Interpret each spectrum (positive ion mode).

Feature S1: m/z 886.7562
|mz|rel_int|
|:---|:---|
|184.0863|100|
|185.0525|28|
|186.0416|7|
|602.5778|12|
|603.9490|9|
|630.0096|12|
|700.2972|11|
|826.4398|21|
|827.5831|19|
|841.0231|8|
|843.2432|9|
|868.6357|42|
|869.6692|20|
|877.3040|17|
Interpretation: Tentative composition C52H103NO7P+. The selected precursor is its M+2 isotope peak. Elutes at 5131 s.

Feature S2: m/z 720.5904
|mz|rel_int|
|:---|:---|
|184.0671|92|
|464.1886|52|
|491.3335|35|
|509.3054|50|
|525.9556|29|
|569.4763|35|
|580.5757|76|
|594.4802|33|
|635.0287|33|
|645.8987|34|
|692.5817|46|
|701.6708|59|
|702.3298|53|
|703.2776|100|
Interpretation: Tentative composition C40H83NO7P+. A better scan would help confirm this. Elutes at 5108 s.

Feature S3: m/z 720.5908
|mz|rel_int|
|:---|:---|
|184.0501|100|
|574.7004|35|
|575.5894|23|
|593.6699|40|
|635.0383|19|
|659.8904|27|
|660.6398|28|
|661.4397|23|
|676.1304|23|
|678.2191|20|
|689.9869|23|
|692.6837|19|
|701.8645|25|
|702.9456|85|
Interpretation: Tentative composition C40H83NO7P+. Elutes at 5243 s.

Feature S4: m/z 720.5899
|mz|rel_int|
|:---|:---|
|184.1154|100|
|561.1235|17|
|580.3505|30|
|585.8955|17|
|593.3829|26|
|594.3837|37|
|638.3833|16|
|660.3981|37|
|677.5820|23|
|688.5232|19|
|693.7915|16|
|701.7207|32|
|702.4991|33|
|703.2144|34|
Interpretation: Tentative composition C40H83NO7P+. Elutes at 5313 s.

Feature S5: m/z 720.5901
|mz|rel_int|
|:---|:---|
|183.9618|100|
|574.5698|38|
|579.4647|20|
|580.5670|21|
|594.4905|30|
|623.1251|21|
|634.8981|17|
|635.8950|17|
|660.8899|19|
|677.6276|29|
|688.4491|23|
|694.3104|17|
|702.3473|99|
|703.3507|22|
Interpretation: Tentative composition C40H83NO7P+. Elutes at 4968 s.

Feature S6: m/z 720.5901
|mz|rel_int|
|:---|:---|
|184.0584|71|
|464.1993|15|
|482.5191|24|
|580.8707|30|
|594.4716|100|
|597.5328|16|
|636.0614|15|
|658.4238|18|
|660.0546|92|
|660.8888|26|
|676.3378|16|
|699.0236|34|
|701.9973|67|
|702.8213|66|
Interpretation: Tentative composition C40H83NO7P+. A better scan would help confirm this. Elutes at 5040 s.

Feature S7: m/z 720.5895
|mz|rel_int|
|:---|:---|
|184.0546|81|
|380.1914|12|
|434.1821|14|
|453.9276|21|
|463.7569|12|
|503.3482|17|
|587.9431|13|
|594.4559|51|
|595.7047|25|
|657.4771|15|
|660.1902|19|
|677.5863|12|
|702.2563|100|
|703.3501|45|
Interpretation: Tentative composition C40H83NO7P+. Elutes at 5175 s.

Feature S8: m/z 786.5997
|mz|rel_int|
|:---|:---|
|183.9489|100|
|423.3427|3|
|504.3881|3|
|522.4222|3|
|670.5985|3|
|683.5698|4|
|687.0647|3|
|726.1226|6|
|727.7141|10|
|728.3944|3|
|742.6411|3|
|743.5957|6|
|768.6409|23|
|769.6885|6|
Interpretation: Tentative composition C44H85NO8P+. Some main peaks are unassigned, so the spectrum may be mixed. Elutes at 5101 s.

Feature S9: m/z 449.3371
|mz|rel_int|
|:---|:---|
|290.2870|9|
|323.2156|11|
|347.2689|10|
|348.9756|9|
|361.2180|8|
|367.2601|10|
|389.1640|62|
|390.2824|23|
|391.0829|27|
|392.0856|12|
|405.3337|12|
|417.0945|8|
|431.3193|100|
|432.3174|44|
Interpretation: Tentative composition C26H45N2O4+. Elutes at 5255 s.

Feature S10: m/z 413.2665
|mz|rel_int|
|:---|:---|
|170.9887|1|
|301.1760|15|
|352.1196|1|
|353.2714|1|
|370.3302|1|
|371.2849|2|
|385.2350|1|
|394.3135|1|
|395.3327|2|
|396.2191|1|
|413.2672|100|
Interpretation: Likely formula C24H38O4 ([M+Na]+, ion C24H38NaO4+). Class: Phenol esters. Elutes at 4980 s.
Assigned peaks: 413.2672: C24H38NaO4+ (precursor) | 385.2350: C22H34NaO4+ (C2H4 lost) | 301.1760: C17H26NaO3+

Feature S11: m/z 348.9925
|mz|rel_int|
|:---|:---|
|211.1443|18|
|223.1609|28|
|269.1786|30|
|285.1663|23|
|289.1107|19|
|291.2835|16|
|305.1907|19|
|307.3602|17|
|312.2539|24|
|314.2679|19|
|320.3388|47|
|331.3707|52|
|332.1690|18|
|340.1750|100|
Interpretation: Likely inorganic or metal-containing ion. A better scan would help confirm this. Elutes at 5401 s.

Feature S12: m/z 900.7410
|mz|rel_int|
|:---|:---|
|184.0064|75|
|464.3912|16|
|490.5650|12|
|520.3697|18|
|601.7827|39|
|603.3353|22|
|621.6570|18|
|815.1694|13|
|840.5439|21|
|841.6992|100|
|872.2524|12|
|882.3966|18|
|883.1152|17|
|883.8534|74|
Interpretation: Tentative composition C52H103NO8P+. Elutes at 5232 s.

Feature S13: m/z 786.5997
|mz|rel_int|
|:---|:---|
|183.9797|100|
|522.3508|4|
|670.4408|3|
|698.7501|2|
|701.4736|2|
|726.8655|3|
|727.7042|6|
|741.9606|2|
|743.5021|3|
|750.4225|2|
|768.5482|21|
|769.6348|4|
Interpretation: Tentative composition C44H85NO8P+. Class: Glycerophospholipids. Elutes at 5242 s.

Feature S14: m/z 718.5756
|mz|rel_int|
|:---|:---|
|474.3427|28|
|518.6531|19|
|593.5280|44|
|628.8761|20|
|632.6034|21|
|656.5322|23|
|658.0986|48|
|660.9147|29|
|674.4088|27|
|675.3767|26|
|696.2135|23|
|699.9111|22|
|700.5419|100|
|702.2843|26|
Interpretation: Probably PC O-32:1, C40H80NO7P, as [M+H]+. Elutes at 5163 s.

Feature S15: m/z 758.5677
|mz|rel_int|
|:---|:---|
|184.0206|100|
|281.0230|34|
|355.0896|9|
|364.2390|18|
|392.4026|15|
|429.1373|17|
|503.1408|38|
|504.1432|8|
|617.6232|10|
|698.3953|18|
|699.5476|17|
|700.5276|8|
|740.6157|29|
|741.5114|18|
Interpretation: Tentative composition C42H81NO8P+. Elutes at 5227 s.

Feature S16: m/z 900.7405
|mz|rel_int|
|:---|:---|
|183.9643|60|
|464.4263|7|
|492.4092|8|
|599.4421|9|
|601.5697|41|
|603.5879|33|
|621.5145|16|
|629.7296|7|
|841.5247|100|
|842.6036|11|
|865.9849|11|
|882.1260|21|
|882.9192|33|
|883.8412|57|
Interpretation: Tentative composition C52H103NO8P+. A better scan would help confirm this. Elutes at 5023 s.

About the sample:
Organism: Homo sapiens
Instrument: LTQ Orbitrap Velos
Sample metadata: material: cultured lung cells, lipid extract; strain: Calu-3; method: lipidomics LC-MS/MS, positive mode, C18 column, LTQ Orbitrap Velos; time: 36 h; extract: MPLEx chloroform/methanol, organic phase (lipids); treatment: mock infection
Dataset: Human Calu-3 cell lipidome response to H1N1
